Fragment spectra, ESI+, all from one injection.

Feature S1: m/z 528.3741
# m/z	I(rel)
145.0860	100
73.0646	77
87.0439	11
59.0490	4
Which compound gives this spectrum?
Ion C25H54NO10+, likely [M+NH4]+ of C25H50O10; structure open. Observed at 15.6 min.
Annotated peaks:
  73.0646: C4H9O+
  87.0439: C4H7O2+
  145.0860: C7H13O3+

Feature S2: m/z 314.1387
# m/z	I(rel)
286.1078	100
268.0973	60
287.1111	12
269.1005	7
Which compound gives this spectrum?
Likely Coumarin 314, CCOC(=O)c1cc2cc3c4c(c2oc1=O)CCCN4CCC3 (C18H19NO4, [M+H]+). Class: Coumarins and derivatives. Observed at 15.6 min.
Annotated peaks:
  268.0973: C16H14NO3+ loss of C2H6O
  286.1078: C16H16NO4+ loss of C2H4
Candidates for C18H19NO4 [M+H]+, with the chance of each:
  Coumarin 314, CCOC(=O)c1cc2cc3c4c(c2oc1=O)CCCN4CCC3 0.86
  something else 0.14

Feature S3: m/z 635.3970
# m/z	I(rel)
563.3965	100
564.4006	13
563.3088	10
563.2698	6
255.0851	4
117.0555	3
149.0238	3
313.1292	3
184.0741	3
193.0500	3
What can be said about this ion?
Composition C30H60NaO12+; not identified further. This scan alone may not settle the call. Observed at 15.5 min.

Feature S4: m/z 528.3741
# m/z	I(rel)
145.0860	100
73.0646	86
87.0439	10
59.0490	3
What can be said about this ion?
Ion C25H54NO10+, likely [M+NH4]+ of C25H50O10; structure open. Observed at 15.6 min.
Annotated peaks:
  73.0646: C4H9O+
  87.0439: C4H7O2+
  145.0860: C7H13O3+

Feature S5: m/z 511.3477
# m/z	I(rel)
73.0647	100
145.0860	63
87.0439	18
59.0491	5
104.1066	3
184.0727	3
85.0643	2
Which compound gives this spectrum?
Tentative composition C25H51O10+. Another ion of the same compound would help confirm this. Observed at 15.6 min.
Annotated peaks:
  59.0491: C3H7O+
  73.0647: C4H9O+
  87.0439: C4H7O2+
  145.0860: C7H13O3+

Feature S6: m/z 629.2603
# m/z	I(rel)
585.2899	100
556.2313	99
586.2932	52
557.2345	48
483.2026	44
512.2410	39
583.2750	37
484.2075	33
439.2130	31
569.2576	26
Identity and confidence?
Ion C34H37N4O8+, likely [M+H]+ of C34H36N4O8; structure open. This scan alone may not settle the call. Observed at 16.2 min.
Annotated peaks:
  439.2130: C27H27N4O2+
  483.2026: C28H27N4O4+
  484.2075: C25H30N3O7+

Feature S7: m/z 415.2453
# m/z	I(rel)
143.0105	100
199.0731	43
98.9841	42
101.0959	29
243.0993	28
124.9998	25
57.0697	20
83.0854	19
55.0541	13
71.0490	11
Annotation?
Ion C18H40O8P+, likely [M+H]+ of C18H39O8P; structure open. Class: Organic phosphoric acids and derivatives. Observed at 14.9 min.
Annotated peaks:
  55.0541: C4H7+
  57.0697: C4H9+
  71.0490: C4H7O+
  83.0854: C6H11+
  98.9841: H4O4P+
  101.0959: C6H13O+
  124.9998: C2H6O4P+
  143.0105: C2H8O5P+
  199.0731: C6H16O5P+
  243.0993: C8H20O6P+
Candidates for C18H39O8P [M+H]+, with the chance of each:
  bis(2-butoxyethyl) 2-(3-hydroxybutoxy)ethyl phosphate, CCCCOCCOP(=O)(OCCOCCCC)OCCOCCC(C)O 0.30
  bis(2-butoxyethyl) 2-(2-hydroxybutoxy)ethyl phosphate, CCCCOCCOP(=O)(OCCOCCCC)OCCOCC(O)CC (in silico) 0.06
  bis(2-butoxyethyl) 2-(4-hydroxybutoxy)ethyl phosphate, CCCCOCCOP(=O)(OCCOCCCC)OCCOCCCCO 0.05
  bis(2-butoxyethyl) 2-(1-hydroxybutoxy)ethyl phosphate, CCCCOCCOP(=O)(OCCOCCCC)OCCOC(O)CCC 0.05
  something else 0.54

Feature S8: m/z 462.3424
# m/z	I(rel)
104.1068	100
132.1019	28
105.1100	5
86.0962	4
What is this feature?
[M+H]+ of C24H47NO7; a weak lead is LDGCC 14:0, CCCCCCCCCCCCCC(=O)OCC(O)COC(OCC[N+](C)(C)C)C(=O)[O-] or something close to it. Observed at 16.2 min.
Annotated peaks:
  104.1068: C5H14NO+
  132.1019: C6H14NO2+
Candidates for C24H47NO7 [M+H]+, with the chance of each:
  LDGCC 14:0, CCCCCCCCCCCCCC(=O)OCC(O)COC(OCC[N+](C)(C)C)C(=O)[O-] 0.63
  something else 0.37

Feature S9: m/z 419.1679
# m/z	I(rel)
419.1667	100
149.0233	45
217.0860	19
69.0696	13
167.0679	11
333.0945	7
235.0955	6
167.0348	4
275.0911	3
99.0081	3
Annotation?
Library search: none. Formula: undetermined. Low-mass fragments fit 99.0081 C4H3O3+, 69.0696 C5H9+. Observed at 15.8 min.

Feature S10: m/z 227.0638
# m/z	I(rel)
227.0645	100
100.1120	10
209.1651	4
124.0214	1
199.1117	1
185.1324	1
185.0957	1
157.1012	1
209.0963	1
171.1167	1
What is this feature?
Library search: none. Formula: undetermined. Observed at 16.0 min.

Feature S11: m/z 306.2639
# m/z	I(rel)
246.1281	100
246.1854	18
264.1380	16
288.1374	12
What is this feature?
Tentative composition C16H36NO4+. This scan alone may not settle the call. Observed at 14.9 min.

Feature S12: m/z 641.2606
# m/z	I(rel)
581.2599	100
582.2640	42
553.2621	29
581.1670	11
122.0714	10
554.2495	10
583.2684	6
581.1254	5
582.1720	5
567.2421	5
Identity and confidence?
Tentative composition C35H37N4O8+. This scan alone may not settle the call. Observed at 16.2 min.

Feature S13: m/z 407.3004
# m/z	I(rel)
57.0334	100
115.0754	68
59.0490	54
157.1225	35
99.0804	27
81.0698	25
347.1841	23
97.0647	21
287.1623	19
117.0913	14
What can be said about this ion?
Tentatively C=CCOCC(C)OCC(C)OCC(C)OCC(C)OCC(C)OCC(C)O (C21H42O7, [M+H]+). Class: Organooxygen compounds. Observed at 15.1 min.
Annotated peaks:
  57.0334: C3H5O+
  59.0490: C3H7O+
  81.0698: C6H9+
  97.0647: C6H9O+
  99.0804: C6H11O+
  115.0754: C6H11O2+
  117.0913: C6H13O2+
  157.1225: C9H17O2+
Candidates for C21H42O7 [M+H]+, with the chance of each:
  C=CCOCC(C)OCC(C)OCC(C)OCC(C)OCC(C)OCC(C)O 0.53
  something else 0.47

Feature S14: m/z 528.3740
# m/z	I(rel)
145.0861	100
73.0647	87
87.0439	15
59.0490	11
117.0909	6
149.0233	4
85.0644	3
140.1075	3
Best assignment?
Ion C25H54NO10+, likely [M+NH4]+ of C25H50O10; structure open. Observed at 15.4 min.
Annotated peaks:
  59.0490: C3H7O+
  73.0647: C4H9O+
  87.0439: C4H7O2+
  117.0909: C6H13O2+
  145.0861: C7H13O3+

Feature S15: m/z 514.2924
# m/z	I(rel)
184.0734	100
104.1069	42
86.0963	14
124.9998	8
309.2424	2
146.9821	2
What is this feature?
Likely the lipid LPC 18:5 (C26H44NO7P, [M+H]+). Observed at 15.9 min.
Annotated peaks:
  86.0963: C5H12N+
  104.1069: C5H14NO+
  124.9998: C2H6O4P+
  184.0734: C5H15NO4P+

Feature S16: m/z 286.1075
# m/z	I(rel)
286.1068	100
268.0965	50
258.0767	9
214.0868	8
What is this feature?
Likely Coumarin 343, O=C(O)c1cc2cc3c4c(c2oc1=O)CCCN4CCC3 (C16H15NO4, [M+H]+). Class: Coumarins and derivatives. Observed at 15.6 min.
Annotated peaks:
  214.0868: C13H12NO2+ loss of C3H4O2
  258.0767: C14H12NO4+ loss of C2H4
  268.0965: C16H14NO3+ loss of H2O
  286.1068: C16H16NO4+ (precursor)
Candidates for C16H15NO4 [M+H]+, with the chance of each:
  Coumarin 343, O=C(O)c1cc2cc3c4c(c2oc1=O)CCCN4CCC3 0.80
  something else 0.20

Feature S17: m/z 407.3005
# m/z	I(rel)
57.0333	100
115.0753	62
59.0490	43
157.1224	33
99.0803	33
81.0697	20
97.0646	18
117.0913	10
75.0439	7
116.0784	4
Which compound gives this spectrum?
Tentatively C=CCOCC(C)OCC(C)OCC(C)OCC(C)OCC(C)OCC(C)O (C21H42O7, [M+H]+). Class: Organooxygen compounds. Observed at 15.2 min.
Annotated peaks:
  57.0333: C3H5O+
  59.0490: C3H7O+
  75.0439: C3H7O2+
  81.0697: C6H9+
  97.0646: C6H9O+
  99.0803: C6H11O+
  115.0753: C6H11O2+
  117.0913: C6H13O2+
  157.1224: C9H17O2+
Candidates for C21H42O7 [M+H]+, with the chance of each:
  C=CCOCC(C)OCC(C)OCC(C)OCC(C)OCC(C)OCC(C)O 0.55
  something else 0.45

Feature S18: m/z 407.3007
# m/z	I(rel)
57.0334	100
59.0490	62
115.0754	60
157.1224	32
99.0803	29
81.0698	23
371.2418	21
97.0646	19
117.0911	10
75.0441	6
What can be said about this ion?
Tentatively C=CCOCC(C)OCC(C)OCC(C)OCC(C)OCC(C)OCC(C)O (C21H42O7, [M+H]+). Class: Organooxygen compounds. Observed at 15.4 min.
Annotated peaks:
  57.0334: C3H5O+
  59.0490: C3H7O+
  75.0441: C3H7O2+
  81.0698: C6H9+
  97.0646: C6H9O+
  99.0803: C6H11O+
  115.0754: C6H11O2+
  117.0911: C6H13O2+
  157.1224: C9H17O2+
Candidates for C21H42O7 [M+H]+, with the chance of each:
  C=CCOCC(C)OCC(C)OCC(C)OCC(C)OCC(C)OCC(C)O 0.54
  something else 0.46

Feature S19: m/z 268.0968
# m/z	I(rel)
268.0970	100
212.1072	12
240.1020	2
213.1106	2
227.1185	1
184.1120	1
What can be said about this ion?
Composition C16H14NO3+; not identified further. Class: Coumarins and derivatives. Observed at 15.6 min.
Annotated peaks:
  184.1120: C13H14N+ loss of C3O3
  212.1072: C14H14NO+ loss of C2O2
  240.1020: C15H14NO2+ loss of CO
  268.0970: C16H14NO3+ (precursor)
Candidates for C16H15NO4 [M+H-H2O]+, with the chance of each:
  Coumarin 343, O=C(O)c1cc2cc3c4c(c2oc1=O)CCCN4CCC3 0.30
  something else 0.70

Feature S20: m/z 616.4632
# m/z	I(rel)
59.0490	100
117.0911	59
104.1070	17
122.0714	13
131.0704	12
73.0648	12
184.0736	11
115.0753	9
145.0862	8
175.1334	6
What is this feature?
Likely PPG (10), CC(O)COC(C)COC(C)COC(C)COC(C)COC(C)COC(C)COC(C)COC(C)COC(C)CO (C30H62O11, [M+NH4]+). Class: Organooxygen compounds. Observed at 15.4 min.
Annotated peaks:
  59.0490: C3H7O+
  73.0648: C4H9O+
  115.0753: C6H11O2+
  117.0911: C6H13O2+
  131.0704: C6H11O3+
  145.0862: C7H13O3+
  175.1334: C9H19O3+
  184.0736: C9H12O4+•
Candidates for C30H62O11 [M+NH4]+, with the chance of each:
  PPG (10), CC(O)COC(C)COC(C)COC(C)COC(C)COC(C)COC(C)COC(C)COC(C)COC(C)CO 0.74
  CC(O)COC(C)COC(C)COC(C)COC(C)COCC(C)OCC(C)OCC(C)OCC(C)OCC(C)O 0.06
  something else 0.20

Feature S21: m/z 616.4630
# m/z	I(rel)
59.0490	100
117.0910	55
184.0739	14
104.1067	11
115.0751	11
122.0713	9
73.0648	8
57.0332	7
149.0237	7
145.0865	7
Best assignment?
Likely PPG (10), CC(O)COC(C)COC(C)COC(C)COC(C)COC(C)COC(C)COC(C)COC(C)COC(C)CO (C30H62O11, [M+NH4]+). Class: Organooxygen compounds. Observed at 15.5 min.
Annotated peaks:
  57.0332: C3H5O+
  59.0490: C3H7O+
  73.0648: C4H9O+
  115.0751: C6H11O2+
  117.0910: C6H13O2+
  145.0865: C7H13O3+
  149.0237: C8H5O3+
  184.0739: C9H12O4+•
Candidates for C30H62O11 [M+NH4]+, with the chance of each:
  PPG (10), CC(O)COC(C)COC(C)COC(C)COC(C)COC(C)COC(C)COC(C)COC(C)COC(C)CO 0.75
  CC(O)COC(C)COC(C)COC(C)COC(C)COCC(C)OCC(C)OCC(C)OCC(C)OCC(C)O 0.06
  something else 0.19

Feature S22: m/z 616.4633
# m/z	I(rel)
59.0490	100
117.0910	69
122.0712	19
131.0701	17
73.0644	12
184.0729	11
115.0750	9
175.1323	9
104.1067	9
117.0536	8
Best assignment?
Likely PPG (10), CC(O)COC(C)COC(C)COC(C)COC(C)COC(C)COC(C)COC(C)COC(C)COC(C)CO (C30H62O11, [M+NH4]+). Class: Organooxygen compounds. Observed at 15.4 min.
Annotated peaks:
  59.0490: C3H7O+
  73.0644: C4H9O+
  115.0750: C6H11O2+
  117.0536: C5H9O3+
  117.0910: C6H13O2+
  131.0701: C6H11O3+
  175.1323: C9H19O3+
  184.0729: C9H12O4+•
Candidates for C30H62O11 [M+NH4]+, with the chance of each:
  PPG (10), CC(O)COC(C)COC(C)COC(C)COC(C)COC(C)COC(C)COC(C)COC(C)COC(C)CO 0.77
  CC(O)COC(C)COC(C)COC(C)COC(C)COCC(C)OCC(C)OCC(C)OCC(C)OCC(C)O 0.06
  something else 0.17

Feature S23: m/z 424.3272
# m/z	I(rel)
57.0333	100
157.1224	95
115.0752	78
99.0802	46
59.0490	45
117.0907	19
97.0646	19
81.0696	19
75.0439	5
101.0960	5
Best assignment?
Tentatively C=CCOCC(C)OCC(C)OCC(C)OCC(C)OCC(C)OCC(C)O (C21H42O7, [M+NH4]+). Class: Organooxygen compounds. Observed at 15.2 min.
Annotated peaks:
  57.0333: C3H5O+
  59.0490: C3H7O+
  75.0439: C3H7O2+
  81.0696: C6H9+
  97.0646: C6H9O+
  99.0802: C6H11O+
  101.0960: C6H13O+
  115.0752: C6H11O2+
  117.0907: C6H13O2+
  157.1224: C9H17O2+
Candidates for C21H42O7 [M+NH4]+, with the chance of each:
  C=CCOCC(C)OCC(C)OCC(C)OCC(C)OCC(C)OCC(C)O 0.62
  C=CCOC(C)COC(C)COC(C)COC(C)COC(C)COC(C)CO (in silico) 0.03
  something else 0.35

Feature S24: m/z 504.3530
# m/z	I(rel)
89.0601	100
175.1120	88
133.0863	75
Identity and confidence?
Tentative composition C26H50NO8+. Observed at 14.7 min.
Annotated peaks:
  89.0601: C4H9O2+
  133.0863: C6H13O3+
  175.1120: C12H15O+
Candidates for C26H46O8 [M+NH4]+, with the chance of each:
  CCCCCCOCCOCCOCCOCCOCCOCCOCCOc1ccccc1 0.10
  something else 0.90

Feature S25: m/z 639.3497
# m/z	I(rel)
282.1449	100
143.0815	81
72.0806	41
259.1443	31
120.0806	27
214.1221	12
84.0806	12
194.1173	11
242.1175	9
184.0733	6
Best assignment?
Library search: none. Formula: undetermined. Low-mass fragments fit 143.0815 C6H11N2O2+, 120.0806 C8H10N+, 84.0806 C5H10N+, 72.0806 C4H10N+. Commonly read as 120.0806 (phenylalanine immonium), though other structures fit. Observed at 15.8 min.

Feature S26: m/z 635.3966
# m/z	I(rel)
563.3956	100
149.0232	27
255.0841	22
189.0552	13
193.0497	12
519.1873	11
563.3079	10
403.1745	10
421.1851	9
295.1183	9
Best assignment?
Composition C30H60NaO12+; not identified further. Another ion of the same compound would help confirm this. Observed at 15.8 min.

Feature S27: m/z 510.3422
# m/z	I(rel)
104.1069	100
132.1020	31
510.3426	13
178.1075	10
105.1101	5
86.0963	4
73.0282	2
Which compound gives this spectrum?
[M+H]+ of C28H47NO7; a weak lead is LDGCC 18:4, CCC=CCC=CCC=CCC=CCCCCC(=O)OCC(O)COC(OCC[N+](C)(C)C)C(=O)[O-] or something close to it. Class: Fatty Acyls. Observed at 15.2 min.
Annotated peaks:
  86.0963: C5H12N+
  104.1069: C5H14NO+
  132.1020: C6H14NO2+
  178.1075: C7H16NO4+
  510.3426: C28H48NO7+ (precursor)
Candidates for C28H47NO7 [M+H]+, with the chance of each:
  LDGCC 18:4, CCC=CCC=CCC=CCC=CCCCCC(=O)OCC(O)COC(OCC[N+](C)(C)C)C(=O)[O-] 0.58
  something else 0.42

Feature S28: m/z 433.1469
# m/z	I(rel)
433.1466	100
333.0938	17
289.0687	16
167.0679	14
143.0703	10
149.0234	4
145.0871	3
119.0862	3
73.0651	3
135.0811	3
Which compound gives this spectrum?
Tentative composition C20H26NaO9+. Observed at 15.5 min.
Annotated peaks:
  73.0651: C4H9O+
  119.0862: C9H11+
  135.0811: C9H11O+
  143.0703: C7H11O3+
  149.0234: C8H5O3+
  167.0679: C7H12NaO3+
  289.0687: C13H14NaO6+
  333.0938: C15H18NaO7+
  433.1466: C20H26NaO9+ (precursor)

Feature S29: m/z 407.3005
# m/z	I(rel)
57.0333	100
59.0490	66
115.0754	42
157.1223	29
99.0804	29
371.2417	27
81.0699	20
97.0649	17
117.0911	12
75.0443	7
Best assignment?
Tentatively C=CCOCC(C)OCC(C)OCC(C)OCC(C)OCC(C)OCC(C)O (C21H42O7, [M+H]+). Class: Organooxygen compounds. Observed at 15.4 min.
Annotated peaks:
  57.0333: C3H5O+
  59.0490: C3H7O+
  75.0443: C3H7O2+
  81.0699: C6H9+
  97.0649: C6H9O+
  99.0804: C6H11O+
  115.0754: C6H11O2+
  117.0911: C6H13O2+
  157.1223: C9H17O2+
Candidates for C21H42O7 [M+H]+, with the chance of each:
  C=CCOCC(C)OCC(C)OCC(C)OCC(C)OCC(C)OCC(C)O 0.54
  something else 0.46

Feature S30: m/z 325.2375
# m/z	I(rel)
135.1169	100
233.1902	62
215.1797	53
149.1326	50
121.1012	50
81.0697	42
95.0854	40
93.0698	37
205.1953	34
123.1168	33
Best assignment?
Likely the lipid MG 16:3 (C19H32O4, [M+H]+). Observed at 16.2 min.
Annotated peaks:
  81.0697: C6H9+
  93.0698: C7H9+
  95.0854: C7H11+
  121.1012: C9H13+
  123.1168: C9H15+
  135.1169: C10H15+
  149.1326: C11H17+
  205.1953: C15H25+
  215.1797: C16H23+
  233.1902: C16H25O+ loss of C3H8O3

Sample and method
Source given for the study: environmental samples
MS platform: Q Exactive
Preparation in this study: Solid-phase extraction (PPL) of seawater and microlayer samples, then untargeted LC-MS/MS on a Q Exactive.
Sample: extract: solid-phase extraction (PPL); setting: seaspray mesocosm; material: total organic matter
Dataset: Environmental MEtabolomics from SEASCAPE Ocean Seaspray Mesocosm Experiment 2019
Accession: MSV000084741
